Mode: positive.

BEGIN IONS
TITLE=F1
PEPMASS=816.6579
262.254 26 C18H32N+
280.265 41 C18H34NO+
298.276 23 C18H36NO2+
356.356 9 C22H46NO2+
618.584 20 C40H76NO3+
636.594 100
637.598 48
638.603 10
654.606 60 C40H80NO5+
655.608 26
END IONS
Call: Composition C46H90NO10+; not identified further. Likely class: Sphingolipids. It comes off at 11.3 min.

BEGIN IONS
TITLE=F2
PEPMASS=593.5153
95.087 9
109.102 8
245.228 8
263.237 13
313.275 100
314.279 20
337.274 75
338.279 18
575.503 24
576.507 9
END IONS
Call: Tentative composition C37H69O5+. It comes off at 10.6 min.

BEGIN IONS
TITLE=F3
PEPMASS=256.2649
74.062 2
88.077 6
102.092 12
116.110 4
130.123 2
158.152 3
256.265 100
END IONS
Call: Composition C16H34NO+; not identified further. This scan alone may not settle the call. It comes off at 8.3 min.

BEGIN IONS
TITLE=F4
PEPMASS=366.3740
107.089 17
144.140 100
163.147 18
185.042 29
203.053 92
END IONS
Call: Composition C24H48NO+; not identified further. This scan alone may not settle the call. It comes off at 10.4 min.

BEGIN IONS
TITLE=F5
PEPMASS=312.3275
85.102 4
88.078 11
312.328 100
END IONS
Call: Tentative composition C20H42NO+. This scan alone may not settle the call. It comes off at 9.4 min.

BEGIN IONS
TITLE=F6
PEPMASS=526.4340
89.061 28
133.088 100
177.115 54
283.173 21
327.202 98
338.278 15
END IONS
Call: Composition C27H60NO8+; not identified further. This scan alone may not settle the call. It comes off at 8.2 min.

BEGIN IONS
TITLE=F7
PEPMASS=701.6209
355.303 9 C25H39O+
384.329 100 C26H42NO+
385.327 23
401.356 50 C26H45N2O+
402.360 13
665.598 38
666.603 17
698.470 12
698.968 8
699.473 12
END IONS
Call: C44H81N2O4+; most likely C44H80N2O4 as [M+H]+. No structure assigned. This scan alone may not settle the call. It comes off at 9.6 min.
Chance of each structure for C44H80N2O4 [M+H]+: CCCCCCC(O)CCCCCCCCCCC(=O)NCc1cccc(CNC(=O)CCCCCCCCCCC(O)CCCCCC)c1 (0.10); CCCCCCC(O)CCCCCCCCCCC(=O)NCc1ccc(CNC(=O)CCCCCCCCCCC(O)CCCCCC)cc1 (0.05); other (0.85)

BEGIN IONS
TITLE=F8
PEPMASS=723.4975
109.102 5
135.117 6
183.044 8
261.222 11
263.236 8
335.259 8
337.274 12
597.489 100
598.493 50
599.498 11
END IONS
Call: C41H72O8P+; most likely C41H71O8P as [M+H]+. No structure assigned. It comes off at 11.1 min.

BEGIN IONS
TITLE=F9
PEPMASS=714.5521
250.254 10 C17H32N+
262.254 100 C18H32N+
263.258 20
280.265 14 C18H34NO+
504.479 7 C33H62NO2+
516.480 28 C34H62NO2+
517.482 12
534.491 23 C34H64NO3+
535.493 9
696.544 9 C40H74NO8+ (loss of H2O)
END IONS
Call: A weak lead: HexCer 34:2;O3, C40H75NO9, [M+H]+. It comes off at 9.9 min.

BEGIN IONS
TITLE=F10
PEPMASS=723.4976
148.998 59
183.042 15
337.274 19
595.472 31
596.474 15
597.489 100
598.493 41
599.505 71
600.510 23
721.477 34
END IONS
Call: Tentative composition C41H72O8P+. This spectrum alone may not be enough to confirm it. It comes off at 11.6 min.

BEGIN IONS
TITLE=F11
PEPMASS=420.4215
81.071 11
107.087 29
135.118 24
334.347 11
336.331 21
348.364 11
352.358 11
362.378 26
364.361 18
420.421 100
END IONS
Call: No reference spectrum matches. No confident formula. Neutral losses: C4H8 to 364.361. Small ions: 135.118 C10H15+, 81.071 C6H9+. It comes off at 10.8 min.

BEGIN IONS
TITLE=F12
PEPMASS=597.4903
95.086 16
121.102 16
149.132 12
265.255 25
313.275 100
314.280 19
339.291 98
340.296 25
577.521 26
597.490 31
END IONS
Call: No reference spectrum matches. Ranked ion formulas (unconfirmed): C39H65O4+ (44% of fragment height). Small ions: 121.102 C9H13+, 95.086 C7H11+. It comes off at 11.0 min.

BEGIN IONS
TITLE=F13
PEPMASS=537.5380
254.250 2
281.297 12 C18H37N2+
282.281 100 C18H36NO+
283.286 17
284.283 1
299.307 24 C18H39N2O+
300.310 3
336.801 1
535.327 3
537.535 4 C34H69N2O2+ precursor
END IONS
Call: [M+H]+ of C34H68N2O2; a weak lead is N-[2-(hexadecanoylamino)ethyl]hexadecanamide, CCCCCCCCCCCCCCCC(=O)NCCNC(=O)CCCCCCCCCCCCCCC or something close to it. Likely class: Fatty Acyls. It comes off at 12.0 min.
Chance of each structure for C34H68N2O2 [M+H]+: N-[2-(hexadecanoylamino)ethyl]hexadecanamide, CCCCCCCCCCCCCCCC(=O)NCCNC(=O)CCCCCCCCCCCCCCC (0.68); other (0.32)

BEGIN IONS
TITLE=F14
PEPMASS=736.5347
108.087 1
117.092 1 C6H13O2+
262.254 1 C18H32N+
282.282 1
306.280 2 C20H36NO+
482.312 1 C24H45NNaO7+
554.518 1 C34H68NO4+
572.525 1
733.524 1
736.536 100 C40H75NNaO9+ precursor
END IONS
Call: A weak lead: HexCer 34:2;O3, C40H75NO9, [M+Na]+. Another ion of the same compound would help confirm this. It comes off at 9.9 min.

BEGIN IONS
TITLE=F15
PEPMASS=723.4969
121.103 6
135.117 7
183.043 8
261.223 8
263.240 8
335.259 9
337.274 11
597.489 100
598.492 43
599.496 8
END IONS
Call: C41H72O8P+; most likely C41H71O8P as [M+H]+. No structure assigned. It comes off at 10.5 min.

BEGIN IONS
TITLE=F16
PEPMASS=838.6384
262.257 1
498.305 1 C24H45NNaO8+
636.588 1
836.090 1
838.640 100 C46H89NNaO10+ precursor
END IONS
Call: Probably HexCer 40:1;O4, C46H89NO10, as [M+Na]+. Another ion of the same compound would help confirm this. It comes off at 11.4 min.

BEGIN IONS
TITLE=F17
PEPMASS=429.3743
149.096 9 C10H13O+
163.113 11 C11H15O+
164.084 15 C10H12O2+•
165.092 100 C10H13O2+
166.096 9
177.092 17 C11H13O2+
191.108 12 C12H15O2+
205.124 14 C13H17O2+
219.140 7 C14H19O2+
429.374 13 C29H49O2+ precursor
END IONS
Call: C29H49O2+; most likely C29H48O2 as [M+H]+. No structure assigned. Likely class: Prenol lipids. It comes off at 11.2 min.
Chance of each structure for C29H48O2 [M+H]+: C=C(C)CCCC(C)CCCC(C)CCCC1(C)CCc2c(C)c(O)c(C)c(C)c2O1 (0.30); C=C(C)C(CCC(C)CCCC(C)C)CCC1(C)CCc2c(C)c(O)c(C)c(C)c2O1 (0.03); other (0.67)

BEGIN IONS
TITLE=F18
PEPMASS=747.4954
148.998 100 C2H7NaO4P+
167.010 11 C2H9NaO5P+
467.257 16 C23H41NaO6P+
599.505 29 C37H68NaO4+
600.510 12
621.487 71
622.490 30
623.496 7
745.482 5
747.495 86 C41H73NaO8P+ precursor
END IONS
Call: [M+Na]+ of C41H73O8P; a weak lead is CCCCCC=CCC=CCCCCCCCC(=O)OCC(COP(=O)(O)OCC)OC(=O)CCCCCCCC=CCC=CCCCCC or something close to it. Likely class: Glycerophospholipids. It comes off at 11.8 min.
Chance of each structure for C41H73O8P [M+Na]+: CCCCCC=CCC=CCCCCCCCC(=O)OCC(COP(=O)(O)OCC)OC(=O)CCCCCCCC=CCC=CCCCCC (0.52); CCCC=CCC=CCCCCCCCC(=O)OCC(COP(=O)(O)OCC)OC(=O)CCCCCCCCCC=CCC=CCCCCC (0.07); CCCCC=CCC=CCCCCCCCC(=O)OCC(COP(=O)(O)OCC)OC(=O)CCCCCCCC=CCC=CCCCCCC (0.03); other (0.38)

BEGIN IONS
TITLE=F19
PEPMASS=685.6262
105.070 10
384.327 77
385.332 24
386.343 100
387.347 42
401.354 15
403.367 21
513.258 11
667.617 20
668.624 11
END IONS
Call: Tentative composition C44H81N2O3+. It comes off at 11.1 min.

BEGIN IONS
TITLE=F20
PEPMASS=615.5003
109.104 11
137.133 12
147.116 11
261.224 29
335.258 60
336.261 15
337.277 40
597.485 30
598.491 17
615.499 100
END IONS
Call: Composition C39H67O5+; not identified further. This scan alone may not settle the call. It comes off at 10.0 min.

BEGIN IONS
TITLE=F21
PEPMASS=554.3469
88.041 5
98.986 4
155.013 13
173.023 9
184.074 11 C5H15NO4P+
369.338 100 C23H45O3+
370.342 27
371.345 3
382.333 15 C23H44NO3+
449.303 4
END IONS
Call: Probably LPS 20:0, C26H52NO9P, as [M+H]+. It comes off at 8.2 min.

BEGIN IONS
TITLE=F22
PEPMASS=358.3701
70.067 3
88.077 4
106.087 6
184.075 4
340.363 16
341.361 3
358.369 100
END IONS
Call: Composition C22H48NO2+; not identified further. This scan alone may not settle the call. It comes off at 7.7 min.

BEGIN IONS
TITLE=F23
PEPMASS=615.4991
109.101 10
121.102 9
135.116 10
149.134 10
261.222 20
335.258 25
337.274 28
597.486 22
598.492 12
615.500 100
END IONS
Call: Composition C39H67O5+; not identified further. This scan alone may not settle the call. It comes off at 10.5 min.

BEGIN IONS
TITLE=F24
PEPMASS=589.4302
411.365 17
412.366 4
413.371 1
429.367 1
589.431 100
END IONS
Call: Composition C30H62NaO9+; not identified further. Another ion of the same compound would help confirm this. It comes off at 8.5 min.

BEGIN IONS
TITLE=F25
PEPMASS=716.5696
252.269 19 C17H34N+
264.270 100 C18H34N+
265.270 15
282.280 15 C18H36NO+
506.495 13 C33H64NO2+
518.492 32
519.499 12
536.503 17
575.506 18 C37H67O4+
599.503 12
END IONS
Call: A weak lead: HexCer 34:1;O3, C40H77NO9, [M+H]+. It comes off at 10.3 min.

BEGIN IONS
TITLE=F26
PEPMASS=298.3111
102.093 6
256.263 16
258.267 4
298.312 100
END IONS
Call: Composition C19H40NO+; not identified further. It comes off at 9.3 min.

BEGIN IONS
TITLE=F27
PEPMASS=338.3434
83.087 88
95.087 70 C7H11+
97.102 100 C7H13+
100.077 72 C5H10NO+
111.082 60 C7H11O+
114.092 77 C6H12NO+
121.103 63 C9H13+
135.118 99 C10H15+
149.134 66 C11H17+
338.344 88 C22H44NO+ precursor
END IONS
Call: C22H44NO+; most likely C22H43NO as [M+H]+. No structure assigned. Likely class: Fatty Acyls. It comes off at 9.8 min.

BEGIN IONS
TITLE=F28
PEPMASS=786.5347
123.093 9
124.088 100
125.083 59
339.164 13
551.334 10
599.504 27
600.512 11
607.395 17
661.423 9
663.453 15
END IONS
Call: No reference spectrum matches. No confident formula. Small ions: 125.083 C5H9N4+, 124.088 C6H10N3+, 123.093 C7H11N2+. It comes off at 11.9 min.

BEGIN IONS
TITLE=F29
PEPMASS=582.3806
98.989 6
106.051 6 C3H8NO3+
155.012 24 C3H8O5P+
173.021 16
184.077 18 C12H10NO+
203.053 10
397.370 100 C25H49O3+
398.372 28
410.360 12
477.327 8
END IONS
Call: A weak lead: LPS 22:0, C28H56NO9P, [M+H]+. It comes off at 9.0 min.

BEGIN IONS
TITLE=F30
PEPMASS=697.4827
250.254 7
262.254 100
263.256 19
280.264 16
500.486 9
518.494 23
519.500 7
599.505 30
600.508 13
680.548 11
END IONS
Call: Composition C39H70O8P+; not identified further. This scan alone may not settle the call. Much of the strong signal is not assigned to this ion. It comes off at 10.1 min.

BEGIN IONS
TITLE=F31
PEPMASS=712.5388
231.209 9
248.239 10 C17H30N+
260.238 100 C18H30N+
261.241 22
278.250 15 C18H32NO+
514.463 14 C34H60NO2+
532.474 24 C34H62NO3+
533.478 12
575.505 56 C37H67O4+
576.508 15
END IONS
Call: A weak lead: HexCer 34:3;O3, C40H73NO9, [M+H]+. It comes off at 9.6 min.

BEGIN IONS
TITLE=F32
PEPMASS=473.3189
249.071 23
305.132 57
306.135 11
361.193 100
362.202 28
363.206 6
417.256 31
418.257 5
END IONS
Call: C29H46O3P+; most likely C29H45O3P as [M+H]+. No structure assigned. It comes off at 9.8 min.

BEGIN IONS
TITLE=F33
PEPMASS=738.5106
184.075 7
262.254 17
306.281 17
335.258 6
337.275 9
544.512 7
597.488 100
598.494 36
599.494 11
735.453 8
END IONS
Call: Composition C41H73NO8P+; not identified further. It comes off at 10.5 min.

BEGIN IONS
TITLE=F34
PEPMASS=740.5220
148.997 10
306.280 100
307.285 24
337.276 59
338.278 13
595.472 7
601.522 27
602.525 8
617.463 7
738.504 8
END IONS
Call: Composition C41H75NO8P+; not identified further. It comes off at 9.5 min.

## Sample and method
Source given for the study: food metagenome
Instrument: maXis
Preparation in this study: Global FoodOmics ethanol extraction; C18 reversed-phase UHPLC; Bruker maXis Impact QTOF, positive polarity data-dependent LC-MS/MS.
Extract: ethanol
Material: apple sauce, organic
Method: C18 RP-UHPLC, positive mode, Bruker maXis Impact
Food type: Applesauce_stewed_apples_unsweetened
Setting: food
Study: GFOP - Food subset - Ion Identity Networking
